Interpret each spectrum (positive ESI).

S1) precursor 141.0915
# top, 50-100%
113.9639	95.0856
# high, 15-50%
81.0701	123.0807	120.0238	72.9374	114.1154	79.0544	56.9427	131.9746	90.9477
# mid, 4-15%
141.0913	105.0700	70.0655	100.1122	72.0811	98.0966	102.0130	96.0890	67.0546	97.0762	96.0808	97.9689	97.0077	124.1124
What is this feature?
Mass differences fit H2O to 123.0807, 2 H2O to 105.0700, CH2O2 to 95.0856, C2H4O2 to 81.0701. Low-mass fragments fit 123.0807 C8H11O+, 97.0762 C5H9N2+, 96.0808 C6H10N+, 95.0856 C7H11+, 81.0701 C6H9+, 79.0544 C6H7+, 72.0811 C4H10N+, 70.0655 C4H8N+, 67.0546 C5H7+. No confident formula. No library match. Retention time: 143 s.

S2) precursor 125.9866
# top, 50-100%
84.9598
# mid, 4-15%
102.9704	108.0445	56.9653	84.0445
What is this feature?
Likely calcium adduct ion: CaC3H4NO2+. Retention time: 144 s.

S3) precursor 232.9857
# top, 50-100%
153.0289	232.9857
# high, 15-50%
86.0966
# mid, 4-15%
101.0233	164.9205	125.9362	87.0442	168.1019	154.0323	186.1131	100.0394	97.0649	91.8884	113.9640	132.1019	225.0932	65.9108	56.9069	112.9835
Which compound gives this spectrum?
Mass differences fit SO3 to 153.0289. Low-mass fragments fit 101.0233 C4H5O3+. No confident formula. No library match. Retention time: 146 s.

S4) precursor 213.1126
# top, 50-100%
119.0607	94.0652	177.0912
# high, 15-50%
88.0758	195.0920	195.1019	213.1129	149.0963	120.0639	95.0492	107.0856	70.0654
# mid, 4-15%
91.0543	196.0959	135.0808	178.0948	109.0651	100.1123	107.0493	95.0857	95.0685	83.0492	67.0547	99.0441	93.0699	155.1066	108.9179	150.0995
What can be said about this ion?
Mass differences fit H2O to 195.1019, 2 H2O to 177.0912, CH2O2 + H2O to 149.0963. Low-mass fragments fit 155.1066 C9H15O2+, 149.0963 C10H13O+, 135.0808 C9H11O+, 119.0607 C7H7N2+, 109.0651 C7H9O+, 107.0856 C8H11+, 107.0493 C7H7O+, 99.0441 C5H7O2+, 95.0857 C7H11+, 95.0492 C6H7O+, 94.0652 C6H8N+, 93.0699 C7H9+, 91.0543 C7H7+, 88.0758 C4H10NO+, 83.0492 C5H7O+, 70.0654 C4H8N+, 67.0547 C5H7+. Often a marker: 70.0654 (proline immonium); isomers are possible. No confident formula. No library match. Retention time: 147 s.

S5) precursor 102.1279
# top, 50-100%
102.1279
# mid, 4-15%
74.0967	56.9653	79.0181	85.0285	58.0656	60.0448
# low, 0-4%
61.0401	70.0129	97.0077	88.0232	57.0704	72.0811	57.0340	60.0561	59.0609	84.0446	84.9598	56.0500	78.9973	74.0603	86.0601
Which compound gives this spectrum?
Ion C6H16N+, likely [M+H]+ of C6H15N; structure open. Retention time: 148 s.

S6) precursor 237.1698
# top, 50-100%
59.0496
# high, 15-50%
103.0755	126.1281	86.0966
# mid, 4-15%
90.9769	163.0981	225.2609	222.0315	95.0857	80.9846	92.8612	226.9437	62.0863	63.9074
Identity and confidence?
Low-mass fragments fit 163.0981 C8H11N4+, 126.1281 C8H16N+, 103.0755 C5H11O2+, 86.0966 C5H12N+, 59.0496 C3H7O+. Often a marker: 86.0966 (leucine or isoleucine immonium); isomers are possible. No confident formula. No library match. Retention time: 148 s.

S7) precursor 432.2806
# top, 50-100%
89.0598 [C4H9O2+ (*CCOCCO)]	133.0863 [C6H13O3+ (*CCOCCOCCO)]
# mid, 4-15%
177.1124 [C8H17O4+ (*CCOCCOCCOCCO)]	415.2536 [C18H39O10+]	87.0440 [C4H7O2+]	90.0632	134.0897
Best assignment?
[M+NH4]+ of C18H38O10, probably Nonaethylene glycol, OCCOCCOCCOCCOCCOCCOCCOCCOCCO. Retention time: 149 s.
Structure candidates for C18H38O10 [M+NH4]+, most likely first: Nonaethylene glycol, OCCOCCOCCOCCOCCOCCOCCOCCOCCO (87%) | something else (13%)

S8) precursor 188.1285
# top, 50-100%
170.1177 [C9H16NO2+]	125.0964 [C8H13O+]
# high, 15-50%
107.0857 [C8H11+]	153.0912 [C9H13O2+]	97.1013 [C7H13+]	135.0806 [C9H11O+]	111.0807 [C7H11O+]	142.1229 [C8H16NO+]	123.0806 [C8H11O+]	83.0857 [C6H11+]	152.1071 [C9H14NO+]
# mid, 4-15%
124.1124 [C8H14N+]	95.0856 [C7H11+]	81.0701 [C6H9+]	171.1017 [C9H15O3+]	93.0699 [C7H9+]	171.1210	79.0545 [C6H7+]	55.0547 [C4H7+]	67.0546 [C5H7+]	109.1013 [C8H13+]	126.0997	69.0702 [C5H9+]	71.0494 [C4H7O+]	109.0652 [C7H9O+]
Best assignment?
[M+H]+ of C9H17NO3; best candidate, uncertain: 9-amino-9-oxononanoic acid, NC(=O)CCCCCCCC(=O)O. Class: Fatty Acyls. Retention time: 149 s.
Structure candidates for C9H17NO3 [M+H]+, most likely first: 9-amino-9-oxononanoic acid, NC(=O)CCCCCCCC(=O)O (51%) | 8-amino-7-oxononanoic acid, CC(N)C(=O)CCCCCC(=O)O (7%) | 8-amino-2-methyl-8-oxooctanoic acid, CC(CCCCCC(N)=O)C(=O)O (5%) | something else (37%)

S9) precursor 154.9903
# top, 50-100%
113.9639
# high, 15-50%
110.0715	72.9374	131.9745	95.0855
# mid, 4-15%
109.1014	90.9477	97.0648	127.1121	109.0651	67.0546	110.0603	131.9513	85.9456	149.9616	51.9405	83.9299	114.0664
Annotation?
Likely inorganic or metal-containing ion. Retention time: 150 s.

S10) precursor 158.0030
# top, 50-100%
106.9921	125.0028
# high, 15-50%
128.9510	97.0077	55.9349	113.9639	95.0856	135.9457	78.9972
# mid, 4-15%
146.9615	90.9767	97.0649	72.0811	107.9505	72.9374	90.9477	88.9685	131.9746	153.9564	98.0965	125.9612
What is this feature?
Likely inorganic or metal-containing ion. A better scan would help confirm this. Retention time: 150 s.

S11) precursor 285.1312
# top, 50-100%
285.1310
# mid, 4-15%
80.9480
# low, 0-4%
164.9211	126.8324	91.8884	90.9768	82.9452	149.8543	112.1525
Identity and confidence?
Ion formula probably C12H22NaO6+. Another ion of the same compound would help confirm this. Retention time: 151 s.

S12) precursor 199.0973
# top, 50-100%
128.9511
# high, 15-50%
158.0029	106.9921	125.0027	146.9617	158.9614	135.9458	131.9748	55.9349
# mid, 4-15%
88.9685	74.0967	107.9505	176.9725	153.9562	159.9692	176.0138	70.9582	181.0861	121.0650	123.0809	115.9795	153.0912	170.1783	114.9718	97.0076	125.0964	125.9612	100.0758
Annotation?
The ion is C10H15O4+. A better scan would help confirm this. Some main peaks are unassigned, so the spectrum may be mixed. Retention time: 152 s.

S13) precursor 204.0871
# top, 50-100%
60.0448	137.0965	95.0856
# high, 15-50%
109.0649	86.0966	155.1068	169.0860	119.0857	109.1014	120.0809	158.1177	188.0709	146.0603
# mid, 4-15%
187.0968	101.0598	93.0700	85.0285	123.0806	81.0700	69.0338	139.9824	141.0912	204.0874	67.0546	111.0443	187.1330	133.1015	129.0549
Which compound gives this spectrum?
Ion formula probably C8H14NO5+. Retention time: 153 s.

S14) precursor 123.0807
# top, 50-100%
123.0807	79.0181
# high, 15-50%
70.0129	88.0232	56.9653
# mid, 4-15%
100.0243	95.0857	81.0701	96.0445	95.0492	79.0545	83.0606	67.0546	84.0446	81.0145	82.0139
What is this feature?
Ion C8H11O+, likely [M+H]+ of C8H10O; structure open. Retention time: 153 s.

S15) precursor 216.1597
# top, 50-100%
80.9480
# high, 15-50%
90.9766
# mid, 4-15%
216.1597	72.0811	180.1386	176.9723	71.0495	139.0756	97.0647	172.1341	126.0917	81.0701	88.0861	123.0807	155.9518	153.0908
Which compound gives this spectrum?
The ion is C11H22NO3+. A better scan would help confirm this. Some main peaks are unassigned, so the spectrum may be mixed. Retention time: 153 s.

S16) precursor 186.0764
# top, 50-100%
123.0807	85.0285 [C4H5O2+]
# high, 15-50%
114.0551 [C5H8NO2+]	95.0856 [C7H11+]	81.0700 [C6H9+]	109.0650 [C7H9O+]	151.0755	163.9402	101.0598 [C5H9O2+]	126.0552 [C6H8NO2+]
# mid, 4-15%
55.9349	111.0807 [C7H11O+]	137.0964	141.0914	169.0862	84.9598	79.0545 [C6H7+]	186.0755 [precursor]	119.9754	105.9350	128.9511	105.0699	109.1014	160.0757	72.0811 [C4H10N+]	129.0549 [C6H9O3+]	111.0443 [C6H7O2+]	125.0965
Which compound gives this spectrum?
Ion formula probably C8H12NO4+. This spectrum alone may not be enough to confirm it. Retention time: 154 s.

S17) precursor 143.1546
# top, 50-100%
114.1154	100.1121 [C6H14N+]
# high, 15-50%
84.9598	120.0238	99.0441	72.0811 [C4H10N+]
# mid, 4-15%
143.1546 [precursor]	85.0285	122.0195	98.0965 [C6H12N+]	85.0761 [C4H9N2+]	115.1187	71.0495	85.0649	121.9663	102.9704	127.0393	98.0601	97.0078	102.0131	79.0181
Annotation?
Ion C8H19N2+, likely [M+H]+ of C8H18N2; structure open. Retention time: 157 s.

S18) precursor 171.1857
# top, 50-100%
100.1122 [C6H14N+]	142.1468
# high, 15-50%
148.9773	130.9669	111.0806	113.1075 [C6H13N2+]	125.0965	171.1858 [precursor]
# mid, 4-15%
107.0857	83.0857 [C6H11+]	72.0811 [C4H10N+]	89.0711	89.9399	109.1014	93.0700 [C7H9+]	55.0547 [C4H7+]	143.1500	150.0143	72.0447	107.9507	86.0965 [C5H12N+]	67.0546 [C5H7+]	69.0703 [C5H9+]	153.0913	122.0195	101.1156	148.0188	128.1437 [C8H18N+]
What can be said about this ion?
Ion C10H23N2+, likely [M+H]+ of C10H22N2; structure open. Retention time: 159 s.
Structure candidates for C10H22N2 [M+H]+, most likely first: N,N,N',N'-tetraethylethene-1,2-diamine, CCN(C=CN(CC)CC)CC (17%) | something else (83%)

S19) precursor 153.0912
# top, 50-100%
153.0912 [precursor]
# high, 15-50%
113.9639	72.9374	93.0700 [C7H9+]
# mid, 4-15%
111.0807 [C7H11O+]	125.0601 [C7H9O2+]	130.0172	111.0443 [C6H7O2+]	131.9747
# low, 0-4%
125.0964 [C8H13O+]	79.0544 [C6H7+]	109.1014 [C8H13+]	149.9617	107.0856 [C8H11+]	67.0545 [C5H7+]	81.0701 [C6H9+]	90.9477	111.9685	135.0806 [C9H11O+]	102.0220	91.8877	55.0183 [C3H3O+]	131.9511	112.0064	95.0491 [C6H7O+]	95.0856 [C7H11+]	112.0759	51.9405
What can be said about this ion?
Ion C9H13O2+, likely [M+H]+ of C9H12O2; structure open. Retention time: 159 s.
Structure candidates for C9H12O2 [M+H]+, most likely first: 2-Propenyl 2,4-hexadienoate, C=CCOC(=O)C=CC=CC (8%) | 4-(5-methyl-2-furanyl)-2-butanone, CC(=O)CCc1ccc(C)o1 (3%) | something else (89%)

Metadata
Organism or sample type: Homo sapiens
Acquired on: Q Exactive
Study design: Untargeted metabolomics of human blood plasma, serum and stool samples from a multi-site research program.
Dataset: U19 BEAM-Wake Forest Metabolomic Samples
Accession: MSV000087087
